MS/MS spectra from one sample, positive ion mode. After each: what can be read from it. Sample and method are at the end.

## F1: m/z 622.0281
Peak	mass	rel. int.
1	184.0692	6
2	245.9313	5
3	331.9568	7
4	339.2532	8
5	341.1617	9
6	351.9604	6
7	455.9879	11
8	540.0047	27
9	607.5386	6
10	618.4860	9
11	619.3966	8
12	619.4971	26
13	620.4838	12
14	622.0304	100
Formula: undetermined. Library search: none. RT = 752 s

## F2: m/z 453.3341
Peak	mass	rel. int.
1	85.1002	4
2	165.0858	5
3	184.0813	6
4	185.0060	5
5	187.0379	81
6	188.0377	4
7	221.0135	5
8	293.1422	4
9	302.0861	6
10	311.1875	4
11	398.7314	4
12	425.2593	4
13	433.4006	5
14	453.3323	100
Tentative composition C28H46NaO3+. Another ion of the same compound would help confirm this. RT = 777 s

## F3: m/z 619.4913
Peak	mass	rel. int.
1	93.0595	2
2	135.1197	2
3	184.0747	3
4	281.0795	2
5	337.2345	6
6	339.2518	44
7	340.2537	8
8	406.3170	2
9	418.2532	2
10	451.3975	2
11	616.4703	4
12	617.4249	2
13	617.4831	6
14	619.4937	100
Tentative composition C36H68NaO6+. Confidence 0.55. RT = 723 s.
Fragment ions: 337.2345 = C18H34NaO4+; 619.4937 = C36H68NaO6+ precursor

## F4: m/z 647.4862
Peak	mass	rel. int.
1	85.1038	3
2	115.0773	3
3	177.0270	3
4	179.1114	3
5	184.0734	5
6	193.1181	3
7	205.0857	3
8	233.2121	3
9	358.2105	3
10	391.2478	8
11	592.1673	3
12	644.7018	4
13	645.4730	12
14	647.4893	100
Formula: undetermined. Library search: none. RT = 759 s

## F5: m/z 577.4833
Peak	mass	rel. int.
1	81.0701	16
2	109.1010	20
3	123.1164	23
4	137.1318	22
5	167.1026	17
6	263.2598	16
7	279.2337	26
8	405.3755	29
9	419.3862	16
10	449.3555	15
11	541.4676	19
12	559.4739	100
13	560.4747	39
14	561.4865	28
Tentative composition C36H65O5+. RT = 733 s

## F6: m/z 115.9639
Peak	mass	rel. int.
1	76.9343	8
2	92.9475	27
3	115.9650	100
Reads as inorganic or metal-containing ion. This scan alone may not settle the call. Confidence 0.78. RT = 750 s

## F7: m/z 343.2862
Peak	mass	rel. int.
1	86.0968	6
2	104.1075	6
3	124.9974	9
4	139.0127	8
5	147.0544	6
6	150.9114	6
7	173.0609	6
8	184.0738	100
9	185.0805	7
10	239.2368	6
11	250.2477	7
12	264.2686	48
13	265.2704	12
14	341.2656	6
Fragments with one fitting formula: 104.1075 C5H14NO+, 86.0968 C5H12N+. Formula: undetermined. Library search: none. RT = 774 s

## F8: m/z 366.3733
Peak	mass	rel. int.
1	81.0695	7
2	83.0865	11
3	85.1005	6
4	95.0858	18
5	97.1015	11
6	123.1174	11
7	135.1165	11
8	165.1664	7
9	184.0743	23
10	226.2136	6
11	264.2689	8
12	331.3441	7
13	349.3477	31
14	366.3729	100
Neutral losses: NH3 to 349.3477. Fragments with one fitting formula: 135.1165 C10H15+, 123.1174 C9H15+, 97.1015 C7H13+, 95.0858 C7H11+, 81.0695 C6H9+. Formula: undetermined. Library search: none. RT = 753 s

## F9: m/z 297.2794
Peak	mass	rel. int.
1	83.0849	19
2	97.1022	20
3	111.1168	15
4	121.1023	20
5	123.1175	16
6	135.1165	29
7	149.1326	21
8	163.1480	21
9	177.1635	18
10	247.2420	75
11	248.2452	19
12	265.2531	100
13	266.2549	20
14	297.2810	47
Likely formula C19H36O2 ([M+H]+, ion C19H37O2+). Confidence 0.95. RT = 727 s.
Fragment ions: 83.0849 = C6H11+; 97.1022 = C7H13+; 111.1168 = C8H15+ (C11H22O2 lost); 123.1175 = C9H15+ (C10H22O2 lost); 135.1165 = C10H15+ (C9H22O2 lost); 149.1326 = C11H17+ (C8H20O2 lost); 163.1480 = C12H19+ (C7H18O2 lost); 247.2420 = C18H31+ (CH6O2 lost); 265.2531 = C18H33O+ (CH4O lost); 297.2810 = C19H37O2+ precursor

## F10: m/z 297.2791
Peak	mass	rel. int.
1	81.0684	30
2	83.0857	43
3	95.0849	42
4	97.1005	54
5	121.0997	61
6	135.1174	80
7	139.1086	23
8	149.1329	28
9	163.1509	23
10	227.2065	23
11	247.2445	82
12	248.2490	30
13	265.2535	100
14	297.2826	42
Likely formula C19H36O2 ([M+H]+, ion C19H37O2+). RT = 728 s

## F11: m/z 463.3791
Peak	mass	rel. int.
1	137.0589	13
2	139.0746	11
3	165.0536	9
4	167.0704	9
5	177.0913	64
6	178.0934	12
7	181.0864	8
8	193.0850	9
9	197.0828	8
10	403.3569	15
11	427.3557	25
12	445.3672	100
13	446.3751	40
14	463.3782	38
Likely formula C29H50O4 ([M+H]+, ion C29H51O4+). Confidence 0.82. RT = 749 s.
Candidates for C29H50O4 [M+H]+, with the chance of each: CC1=C(C)C(=O)C2(CCC(C)(O)CCCC(C)CCCC(C)CCCC(C)C)OC2(C)C1=O, p=0.12; Alpha-Tocospiro A, CC(=O)C1(O)C(C)=C(C)C(=O)C12CCC(C)(CCCC(C)CCCC(C)CCCC(C)C)O2, p=0.11; CC1=C(CCC(C)(O)CCCC(C)CCCC(C)CCCC(C)C)C(=O)C2(C)OC2(C)C1=O, p=0.11; CC(=O)C12OC(C)(CCCC(C)CCCC(C)CCCC(C)C)CCC1(O)C(=O)C(C)=C2C, p=0.05; CC1=C2CCC(C)(CCCC(C)CCCC(C)CCCC(C)C)OC23OC3(C)C(C)(O)C1=O, p=0.03; something else, p=0.58
Fragment ions: 137.0589 = C8H9O2+; 139.0746 = C8H11O2+; 167.0704 = C9H11O3+; 177.0913 = C11H13O2+; 181.0864 = C10H13O3+; 193.0850 = C11H13O3+; 403.3569 = C27H47O2+ (C2H4O2 lost); 427.3557 = C29H47O2+ (2 H2O lost); 445.3672 = C29H49O3+ (H2O lost); 446.3751 = C29H50O3+•; 463.3782 = C29H51O4+ precursor

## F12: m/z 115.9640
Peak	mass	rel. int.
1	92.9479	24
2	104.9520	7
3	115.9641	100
Reads as inorganic or metal-containing ion. This scan alone may not settle the call. Confidence 0.78. RT = 760 s

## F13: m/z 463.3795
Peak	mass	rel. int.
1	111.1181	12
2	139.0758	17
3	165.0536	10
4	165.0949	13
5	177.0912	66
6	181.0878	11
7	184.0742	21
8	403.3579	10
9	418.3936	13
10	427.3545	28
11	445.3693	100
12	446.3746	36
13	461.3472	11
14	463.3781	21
Tentative composition C29H51O4+. Confidence 0.55. RT = 748 s.
Candidates for C29H50O4 [M+H]+, with the chance of each: Alpha-Tocospiro A, CC(=O)C1(O)C(C)=C(C)C(=O)C12CCC(C)(CCCC(C)CCCC(C)CCCC(C)C)O2, p=0.15; something else, p=0.85
Fragment ions: 139.0758 = C8H11O2+; 177.0912 = C11H13O2+; 403.3579 = C27H47O2+ (C2H4O2 lost); 445.3693 = C29H49O3+ (H2O lost); 463.3781 = C29H51O4+ precursor

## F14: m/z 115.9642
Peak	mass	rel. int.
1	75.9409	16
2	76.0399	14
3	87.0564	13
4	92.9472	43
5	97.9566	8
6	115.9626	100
Reads as inorganic or metal-containing ion. Confidence 0.65. RT = 748 s

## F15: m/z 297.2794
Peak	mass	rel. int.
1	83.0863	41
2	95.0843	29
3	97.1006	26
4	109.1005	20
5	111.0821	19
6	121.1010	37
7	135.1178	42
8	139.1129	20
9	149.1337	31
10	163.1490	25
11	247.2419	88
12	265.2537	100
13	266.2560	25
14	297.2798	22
Likely formula C19H36O2 ([M+H]+, ion C19H37O2+). Confidence 0.82. RT = 725 s.
Fragment ions: 83.0863 = C6H11+; 97.1006 = C7H13+; 109.1005 = C8H13+ (C11H24O2 lost); 121.1010 = C9H13+ (C10H24O2 lost); 135.1178 = C10H15+ (C9H22O2 lost); 163.1490 = C12H19+ (C7H18O2 lost); 247.2419 = C18H31+ (CH6O2 lost); 265.2537 = C18H33O+ (CH4O lost); 297.2798 = C19H37O2+ precursor

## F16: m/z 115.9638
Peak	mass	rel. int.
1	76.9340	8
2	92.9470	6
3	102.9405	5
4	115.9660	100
Reads as inorganic or metal-containing ion. This scan alone may not settle the call. Confidence 0.78. RT = 773 s

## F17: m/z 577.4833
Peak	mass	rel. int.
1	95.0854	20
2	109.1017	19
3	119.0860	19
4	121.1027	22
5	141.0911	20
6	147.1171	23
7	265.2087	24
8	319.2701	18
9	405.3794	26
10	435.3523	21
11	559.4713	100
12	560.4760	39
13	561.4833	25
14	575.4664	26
Tentative composition C36H65O5+. RT = 737 s

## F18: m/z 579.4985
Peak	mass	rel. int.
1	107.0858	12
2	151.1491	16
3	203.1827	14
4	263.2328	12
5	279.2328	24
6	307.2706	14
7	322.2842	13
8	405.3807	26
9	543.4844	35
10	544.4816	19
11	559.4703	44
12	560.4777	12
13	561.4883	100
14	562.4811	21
The ion is C36H67O5+. RT = 761 s

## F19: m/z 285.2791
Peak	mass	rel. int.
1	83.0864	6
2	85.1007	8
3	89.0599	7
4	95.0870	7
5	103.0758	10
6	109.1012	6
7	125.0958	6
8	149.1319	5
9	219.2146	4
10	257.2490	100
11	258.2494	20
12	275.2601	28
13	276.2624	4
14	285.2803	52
The ion is C18H37O2+. This scan alone may not settle the call. RT = 741 s

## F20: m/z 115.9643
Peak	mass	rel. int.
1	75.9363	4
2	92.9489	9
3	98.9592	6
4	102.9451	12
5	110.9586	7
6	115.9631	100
Reads as inorganic or metal-containing ion. Confidence 0.65. RT = 762 s

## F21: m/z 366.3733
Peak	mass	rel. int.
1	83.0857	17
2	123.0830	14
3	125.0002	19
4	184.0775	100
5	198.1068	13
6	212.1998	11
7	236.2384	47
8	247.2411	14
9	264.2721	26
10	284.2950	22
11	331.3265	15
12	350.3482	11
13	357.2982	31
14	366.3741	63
Tentative composition C24H48NO+. Much of the strong signal is not assigned to this ion. RT = 755 s

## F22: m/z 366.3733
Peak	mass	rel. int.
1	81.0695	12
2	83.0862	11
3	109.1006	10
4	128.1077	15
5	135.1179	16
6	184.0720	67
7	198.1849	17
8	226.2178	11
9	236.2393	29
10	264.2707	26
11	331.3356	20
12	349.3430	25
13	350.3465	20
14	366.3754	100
Neutral losses: H2O + NH3 to 331.3356. Fragments with one fitting formula: 109.1006 C8H13+, 83.0862 C6H11+, 81.0695 C6H9+. Formula: undetermined. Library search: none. RT = 754 s

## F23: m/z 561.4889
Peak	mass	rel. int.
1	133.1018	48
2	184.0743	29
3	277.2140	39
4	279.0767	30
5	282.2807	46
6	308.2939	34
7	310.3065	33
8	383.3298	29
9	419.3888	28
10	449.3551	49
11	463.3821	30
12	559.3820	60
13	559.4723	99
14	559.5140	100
Fragments with one fitting formula: 133.1018 C10H13+. Formula: undetermined. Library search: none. RT = 772 s

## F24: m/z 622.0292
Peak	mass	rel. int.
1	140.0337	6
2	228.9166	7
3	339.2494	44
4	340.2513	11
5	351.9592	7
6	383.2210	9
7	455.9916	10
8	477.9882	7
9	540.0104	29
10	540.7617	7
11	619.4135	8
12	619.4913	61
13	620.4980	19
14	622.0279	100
Fragments with one fitting formula: 140.0337 C6H6NO3+. Formula: undetermined. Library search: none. RT = 757 s

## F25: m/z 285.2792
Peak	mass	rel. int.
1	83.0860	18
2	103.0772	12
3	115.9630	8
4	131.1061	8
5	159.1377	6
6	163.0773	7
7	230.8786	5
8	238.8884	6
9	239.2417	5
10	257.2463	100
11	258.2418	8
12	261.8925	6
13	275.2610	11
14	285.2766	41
The ion is C18H37O2+. RT = 742 s

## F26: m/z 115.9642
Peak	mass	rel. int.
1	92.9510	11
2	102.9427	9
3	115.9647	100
Reads as inorganic or metal-containing ion. This scan alone may not settle the call. Confidence 0.78. RT = 758 s

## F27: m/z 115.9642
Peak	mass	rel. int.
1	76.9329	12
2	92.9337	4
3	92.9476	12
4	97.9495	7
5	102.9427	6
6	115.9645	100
Reads as inorganic or metal-containing ion. Confidence 0.65. RT = 771 s

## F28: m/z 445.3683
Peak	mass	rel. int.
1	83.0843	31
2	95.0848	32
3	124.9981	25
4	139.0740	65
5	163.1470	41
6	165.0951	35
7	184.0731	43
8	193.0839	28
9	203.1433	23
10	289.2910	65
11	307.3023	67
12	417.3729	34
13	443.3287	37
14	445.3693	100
Neutral losses: CO to 417.3729. Formula: undetermined. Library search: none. RT = 744 s

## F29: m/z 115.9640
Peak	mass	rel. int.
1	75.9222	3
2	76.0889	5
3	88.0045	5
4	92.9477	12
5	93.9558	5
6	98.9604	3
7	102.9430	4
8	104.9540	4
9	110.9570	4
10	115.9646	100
Reads as inorganic or metal-containing ion. Confidence 0.65. RT = 776 s

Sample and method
Source: Homo sapiens
Acquired on: maXis 4G
Preparation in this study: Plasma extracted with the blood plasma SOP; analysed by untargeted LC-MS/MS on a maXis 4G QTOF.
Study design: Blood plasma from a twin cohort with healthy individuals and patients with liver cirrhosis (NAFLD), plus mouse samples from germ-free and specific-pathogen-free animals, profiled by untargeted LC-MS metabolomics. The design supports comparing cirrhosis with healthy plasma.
Clinical group: healthy
Material: blood plasma
Data set: Nobel twin study blood plasma
